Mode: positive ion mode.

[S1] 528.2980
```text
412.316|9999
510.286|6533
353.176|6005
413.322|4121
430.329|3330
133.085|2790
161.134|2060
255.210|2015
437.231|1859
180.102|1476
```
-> Not annotated. Elutes at 246 s.

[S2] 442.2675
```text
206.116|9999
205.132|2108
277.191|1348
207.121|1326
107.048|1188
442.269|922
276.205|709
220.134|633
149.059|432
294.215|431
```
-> C25H36N3O4+; most likely C25H35N3O4 as [M+H]+. No structure assigned. Class: Phenols. (p = 0.87). Elutes at 206 s.
Chance of each structure for C25H35N3O4 [M+H]+: NCCCCN(CCCNC(=O)CCc1ccc(O)cc1)C(=O)CCc1ccc(O)cc1 (in silico) 0.11; O=C(CCc1ccc(O)cc1)NCCCCNCCCNC(=O)CCc1ccc(O)cc1 (in silico) 0.05; something else 0.84
Peaks: 107.048 C7H7O+; 149.059 C9H9O2+; 205.132 C12H17N2O+; 206.116 C12H16NO2+; 220.134 C13H18NO2+; 276.205 C16H26N3O+; 277.191 C16H25N2O2+; 442.269 C25H36N3O4+ (precursor)

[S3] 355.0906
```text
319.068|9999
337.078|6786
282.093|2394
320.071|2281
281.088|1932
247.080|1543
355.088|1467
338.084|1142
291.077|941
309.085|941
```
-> Candidate ion formulas, none certain: C19H16FN2O2S+ (77% of fragment height). The first would be C19H15FN2O2S as [M+H]+. Under C19H16FN2O2S+: peaks explained: 337.078 C19H14FN2OS+, 319.068 C19H12FN2S+, 309.085 C18H14FN2S+. Elutes at 211 s.

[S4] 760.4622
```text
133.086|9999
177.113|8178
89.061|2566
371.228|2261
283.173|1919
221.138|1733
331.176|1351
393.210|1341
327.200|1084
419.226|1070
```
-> Low-mass fragments fit 133.086 C6H13O3+. Commonly read as 133.086 (polyethylene glycol unit), though other structures fit. Elutes at 246 s.

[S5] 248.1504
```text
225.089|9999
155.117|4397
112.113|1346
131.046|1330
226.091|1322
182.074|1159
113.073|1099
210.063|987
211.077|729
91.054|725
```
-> Low-mass fragments fit 112.113 C7H14N+. Elutes at 191 s.

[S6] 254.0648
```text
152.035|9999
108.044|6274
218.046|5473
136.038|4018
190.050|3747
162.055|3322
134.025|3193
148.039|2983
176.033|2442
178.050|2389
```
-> Tentatively 5-(3-carboxypropanoylamino)-2-hydroxybenzoic acid, O=C(O)CCC(=O)Nc1ccc(O)c(C(=O)O)c1 (C11H11NO6, [M+H]+). Class: Benzene and substituted derivatives. (p = 0.64). Elutes at 188 s.
Chance of each structure for C11H11NO6 [M+H]+: 5-(3-carboxypropanoylamino)-2-hydroxybenzoic acid, O=C(O)CCC(=O)Nc1ccc(O)c(C(=O)O)c1 0.64; something else 0.36
Peaks: 108.044 C6H6NO+; 136.038 C7H6NO2+; 148.039 C8H6NO2+; 152.035 C7H6NO3+; 162.055 C9H8NO2+ (C2H4O4 lost); 176.033 C9H6NO3+ (C2H6O3 lost); 178.050 C9H8NO3+ (C2H4O3 lost); 190.050 C10H8NO3+ (CH2O2 + H2O lost)

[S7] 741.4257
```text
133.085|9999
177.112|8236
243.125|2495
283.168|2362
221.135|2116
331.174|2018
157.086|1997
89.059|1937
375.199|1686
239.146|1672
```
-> Low-mass fragments fit 157.086 C8H13O3+, 89.059 C4H9O2+. Commonly read as 89.059 (polyethylene glycol unit), though other structures fit. Elutes at 246 s.

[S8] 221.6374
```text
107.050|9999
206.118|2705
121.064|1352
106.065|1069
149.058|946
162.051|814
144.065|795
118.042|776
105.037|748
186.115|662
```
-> No annotation. Elutes at 207 s.

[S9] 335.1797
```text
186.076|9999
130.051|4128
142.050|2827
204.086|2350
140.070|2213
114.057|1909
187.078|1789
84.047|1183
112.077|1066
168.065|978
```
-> Low-mass fragments fit 142.050 C6H8NO3+, 130.051 C5H8NO3+. Elutes at 25 s.

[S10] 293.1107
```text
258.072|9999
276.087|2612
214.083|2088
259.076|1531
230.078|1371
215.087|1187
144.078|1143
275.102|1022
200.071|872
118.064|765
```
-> Ion formula probably C14H17N2O5+. This scan alone may not settle the call. Elutes at 198 s.

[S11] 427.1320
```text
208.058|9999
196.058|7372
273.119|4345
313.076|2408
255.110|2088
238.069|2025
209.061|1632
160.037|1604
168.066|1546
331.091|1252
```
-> Low-mass fragments fit 168.066 C8H10NO3+. Elutes at 174 s.

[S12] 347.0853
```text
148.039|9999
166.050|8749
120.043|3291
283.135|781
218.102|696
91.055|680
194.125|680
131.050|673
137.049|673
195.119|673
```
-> Ion formula probably C16H15N2O7+. (p = 0.53). Elutes at 226 s.
Peaks: 120.043 C7H6NO+; 131.050 C9H7O+; 148.039 C8H6NO2+; 166.050 C8H8NO3+

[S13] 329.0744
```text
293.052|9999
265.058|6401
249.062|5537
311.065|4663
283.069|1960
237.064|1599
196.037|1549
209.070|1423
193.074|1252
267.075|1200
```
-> C16H13N2O6+; most likely C16H12N2O6 as [M+H]+. No structure assigned. (p = 0.95). Elutes at 167 s.
Chance of each structure for C16H12N2O6 [M+H]+: Actinocin, Cc1c2oc3c(C)ccc(C(=O)O)c3nc-2c(C(=O)O)c(N)c1=O 0.11; something else 0.89
Peaks: 196.037 C9H8O5+•; 209.070 C13H9N2O+; 249.062 C12H11NO5+•; 265.058 C12H11NO6+•; 267.075 C15H11N2O3+ (CH2O3 lost); 311.065 C16H11N2O5+ (H2O lost)

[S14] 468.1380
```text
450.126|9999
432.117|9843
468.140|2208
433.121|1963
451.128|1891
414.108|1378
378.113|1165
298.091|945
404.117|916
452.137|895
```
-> Neutral losses: 3 H2O to 414.108. Elutes at 232 s.

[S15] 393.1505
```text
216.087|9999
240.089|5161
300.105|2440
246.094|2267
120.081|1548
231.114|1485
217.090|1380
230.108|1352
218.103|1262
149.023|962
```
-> C16H21N6O6+; most likely C16H20N6O6 as [M+H]+. No structure assigned. (p = 0.74). Elutes at 188 s.
Chance of each structure for C16H20N6O6 [M+H]+: COC(=O)NC(C(=O)OC)C(O)Cc1c(C)nc2n(C)c3nc[nH]c3c(=O)n12 0.43; something else 0.57
Peaks: 120.081 C8H10N+; 149.023 C8H5O3+; 231.114 C13H15N2O2+; 240.089 C14H12N2O2+•; 300.105 C11H16N4O6+•

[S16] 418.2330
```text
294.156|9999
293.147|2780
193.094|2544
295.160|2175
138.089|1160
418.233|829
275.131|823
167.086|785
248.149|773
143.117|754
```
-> Ion formula probably C23H28N7O+. Elutes at 224 s.

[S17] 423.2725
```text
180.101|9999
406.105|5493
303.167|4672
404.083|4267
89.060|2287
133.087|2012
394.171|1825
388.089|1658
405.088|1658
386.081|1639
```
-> Low-mass fragments fit 89.060 C4H9O2+. Commonly read as 89.060 (polyethylene glycol unit), though other structures fit. Elutes at 229 s.

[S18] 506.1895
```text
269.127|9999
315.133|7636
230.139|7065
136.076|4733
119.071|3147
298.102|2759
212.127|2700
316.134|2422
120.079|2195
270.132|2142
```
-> C27H28N3O7+; most likely C27H27N3O7 as [M+H]+. No structure assigned. Class: Carboxylic acids and derivatives. This scan alone may not settle the call. (p = 0.88). Elutes at 197 s.
Chance of each structure for C27H27N3O7 [M+H]+: NC1Cc2ccc(O)c(c2)Oc2ccc(cc2)CC(C(=O)O)NC(=O)C(Cc2ccc(O)cc2)NC1=O (in silico) 0.12; something else 0.88
Peaks: 136.076 C8H10NO+; 212.127 C11H18NO3+; 230.139 C11H20NO4+; 269.127 C16H17N2O2+; 298.102 C12H16N3O6+; 315.133 C17H19N2O4+

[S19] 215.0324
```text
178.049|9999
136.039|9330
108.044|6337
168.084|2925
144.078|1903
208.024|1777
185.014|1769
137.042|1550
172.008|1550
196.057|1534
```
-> Reads as calcium adduct ion (CaC6H11N2O4+). This scan alone may not settle the call. (p = 0.71). Elutes at 182 s.

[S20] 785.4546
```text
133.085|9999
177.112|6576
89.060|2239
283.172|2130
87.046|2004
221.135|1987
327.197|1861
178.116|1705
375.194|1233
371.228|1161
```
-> Low-mass fragments fit 89.060 C4H9O2+. Commonly read as 89.060 (polyethylene glycol unit), though other structures fit. Elutes at 248 s.

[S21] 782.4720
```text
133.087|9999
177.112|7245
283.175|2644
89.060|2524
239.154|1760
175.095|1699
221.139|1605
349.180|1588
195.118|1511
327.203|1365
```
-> Low-mass fragments fit 133.087 C6H13O3+, 89.060 C4H9O2+. Commonly read as 133.087 (polyethylene glycol unit), 89.060 (polyethylene glycol unit), though other structures fit. Elutes at 246 s.

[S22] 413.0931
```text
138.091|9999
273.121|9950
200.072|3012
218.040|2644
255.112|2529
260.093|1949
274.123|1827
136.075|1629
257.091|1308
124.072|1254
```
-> Likely N-Acetyl Mesalazine, CC(=O)Nc1ccc(O)c(C(=O)O)c1 (C9H9NO4, [2M+Na]+). Class: Benzene and substituted derivatives. This ion alone may not settle the call. (p = 0.80). Elutes at 182 s.
Peaks: 136.075 C8H10NO+; 138.091 C8H12NO+; 255.112 C15H15N2O2+; 257.091 C14H13N2O3+

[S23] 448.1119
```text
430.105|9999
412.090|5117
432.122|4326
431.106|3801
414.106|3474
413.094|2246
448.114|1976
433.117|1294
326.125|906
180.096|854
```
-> Neutral losses: H2O to 430.105. Elutes at 247 s.

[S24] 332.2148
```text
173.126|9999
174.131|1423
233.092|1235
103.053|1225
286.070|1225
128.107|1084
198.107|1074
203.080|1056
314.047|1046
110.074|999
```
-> Low-mass fragments fit 128.107 C7H14NO+, 103.053 C8H7+. Elutes at 200 s.

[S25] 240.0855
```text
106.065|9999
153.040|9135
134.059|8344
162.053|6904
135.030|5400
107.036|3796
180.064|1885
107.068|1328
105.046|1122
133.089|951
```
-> Low-mass fragments fit 106.065 C7H8N+. Elutes at 209 s.

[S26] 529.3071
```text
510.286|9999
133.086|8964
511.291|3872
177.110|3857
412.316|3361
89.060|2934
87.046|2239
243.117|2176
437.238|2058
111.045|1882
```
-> Low-mass fragments fit 89.060 C4H9O2+. Commonly read as 89.060 (polyethylene glycol unit), though other structures fit. Elutes at 248 s.

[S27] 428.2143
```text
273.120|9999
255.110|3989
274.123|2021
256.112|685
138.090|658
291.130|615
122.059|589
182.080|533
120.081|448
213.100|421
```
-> Ion formula probably C23H30N3O5+. This scan alone may not settle the call. Much of the strong signal is not assigned to this ion. Elutes at 198 s.

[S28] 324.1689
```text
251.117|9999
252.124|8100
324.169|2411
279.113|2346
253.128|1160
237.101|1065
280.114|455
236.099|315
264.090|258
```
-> Tentatively COc1ccc(-c2nc3ccc(C)cn3c2CC(=O)N(C)C)cc1 or a related isomer (C19H21N3O2, [M+H]+). Class: Azoles. (p = 0.52). Elutes at 245 s.
Chance of each structure for C19H21N3O2 [M+H]+: COc1ccc(-c2nc3ccc(C)cn3c2CC(=O)N(C)C)cc1 0.13; Cc1ccc(-c2[nH]c3cc(=O)c(C)cn3c2CC(=O)N(C)C)cc1 0.06; Cc1ccc(-c2nc3c(O)cc(C)cn3c2CC(=O)N(C)C)cc1 0.05; something else 0.76
Peaks: 237.101 C15H13N2O+ (C4H9NO lost); 251.117 C16H15N2O+ (C3H7NO lost); 252.124 C16H16N2O+•; 279.113 C17H15N2O2+ (C2H7N lost); 324.169 C19H22N3O2+ (precursor)

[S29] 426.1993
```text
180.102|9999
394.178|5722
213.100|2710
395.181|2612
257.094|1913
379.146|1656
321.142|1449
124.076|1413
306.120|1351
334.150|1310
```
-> Candidate ion formulas, none certain: C23H28N3O5+ (78% of fragment height). The first would be C23H27N3O5 as [M+H]+. Under C23H28N3O5+: fragments: 394.178 C22H24N3O4+, 321.142 C16H21N2O5+, 180.102 C10H14NO2+, 124.076 C7H10NO+. Elutes at 233 s.

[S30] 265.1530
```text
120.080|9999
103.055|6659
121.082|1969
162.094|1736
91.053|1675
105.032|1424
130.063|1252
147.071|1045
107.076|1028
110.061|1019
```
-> C14H21N2O3+; most likely C14H20N2O3 as [M+H]+. No structure assigned. Elutes at 173 s.

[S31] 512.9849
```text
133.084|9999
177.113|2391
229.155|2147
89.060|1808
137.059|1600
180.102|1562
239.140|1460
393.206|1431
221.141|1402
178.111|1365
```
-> Low-mass fragments fit 89.060 C4H9O2+. Commonly read as 89.060 (polyethylene glycol unit), though other structures fit. Elutes at 248 s.

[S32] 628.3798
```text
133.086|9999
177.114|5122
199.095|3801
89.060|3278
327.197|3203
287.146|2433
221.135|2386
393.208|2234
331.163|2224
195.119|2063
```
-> Low-mass fragments fit 133.086 C6H13O3+, 89.060 C4H9O2+. Commonly read as 133.086 (polyethylene glycol unit), 89.060 (polyethylene glycol unit), though other structures fit. Elutes at 236 s.

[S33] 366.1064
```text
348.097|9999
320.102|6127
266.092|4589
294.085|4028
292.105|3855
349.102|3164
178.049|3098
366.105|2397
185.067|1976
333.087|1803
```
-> Ion formula probably C19H16N3O5+. (p = 0.80). Elutes at 223 s.
Peaks: 178.049 C9H8NO3+; 266.092 C15H12N3O2+; 294.085 C16H12N3O3+ (C3H4O2 lost); 320.102 C18H14N3O3+ (CH2O2 lost); 348.097 C19H14N3O4+ (H2O lost); 366.105 C19H16N3O5+ (precursor)

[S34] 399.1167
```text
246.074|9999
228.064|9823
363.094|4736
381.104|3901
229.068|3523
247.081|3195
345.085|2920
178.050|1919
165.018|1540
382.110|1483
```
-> C20H19N2O7+; most likely C20H18N2O7 as [M+H]+. No structure assigned. Class: Benzene and substituted derivatives. (p = 0.81). Elutes at 220 s.
Peaks: 165.018 C8H5O4+; 178.050 C9H8NO3+; 228.064 C13H10NO3+; 246.074 C10H14O7+•; 345.085 C20H13N2O4+ (3 H2O lost)

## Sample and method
Listed for the study as a whole: Homo sapiens, Bacteria
MS platform: Orbitrap Fusion
Preparation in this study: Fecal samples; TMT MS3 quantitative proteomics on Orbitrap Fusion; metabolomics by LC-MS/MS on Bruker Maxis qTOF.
Project: UC Severity Multiomics MSV000082094
MassIVE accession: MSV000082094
